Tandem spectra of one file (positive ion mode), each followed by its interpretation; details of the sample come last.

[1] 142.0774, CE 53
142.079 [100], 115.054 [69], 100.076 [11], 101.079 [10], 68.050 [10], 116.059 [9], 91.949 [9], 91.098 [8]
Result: Tentative formulas, best first: C6H9FN3+ (score 1.00, explains 43%). It comes off at 6.4 min.

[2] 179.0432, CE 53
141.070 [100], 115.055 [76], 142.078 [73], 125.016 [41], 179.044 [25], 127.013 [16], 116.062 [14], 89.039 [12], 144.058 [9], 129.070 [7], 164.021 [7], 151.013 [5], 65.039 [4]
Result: Ion formula C11H10Cl+; adduct and structure open. What was isolated is the M+2 isotope of that ion. It comes off at 6.4 min.

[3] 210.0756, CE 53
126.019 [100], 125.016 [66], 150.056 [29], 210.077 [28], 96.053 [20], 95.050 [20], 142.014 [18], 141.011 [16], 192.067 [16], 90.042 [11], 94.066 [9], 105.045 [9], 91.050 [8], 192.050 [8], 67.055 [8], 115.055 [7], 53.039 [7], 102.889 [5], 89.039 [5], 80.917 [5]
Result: Ion formula C12H14ClO+; adduct and structure open. What was isolated is the M+1 isotope of that ion. It comes off at 6.4 min.

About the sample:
Organism: Rattus norvegicus
Mass spectrometer: Thermo Q Exactive Orbitrap
Preparation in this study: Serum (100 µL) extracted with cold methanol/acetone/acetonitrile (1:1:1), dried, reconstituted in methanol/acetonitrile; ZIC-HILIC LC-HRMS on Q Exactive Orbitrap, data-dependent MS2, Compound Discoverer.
Run details: time: 3 weeks treatment; treatment: vehicle (saline); material: serum; health: control (group housed); group: Control
Data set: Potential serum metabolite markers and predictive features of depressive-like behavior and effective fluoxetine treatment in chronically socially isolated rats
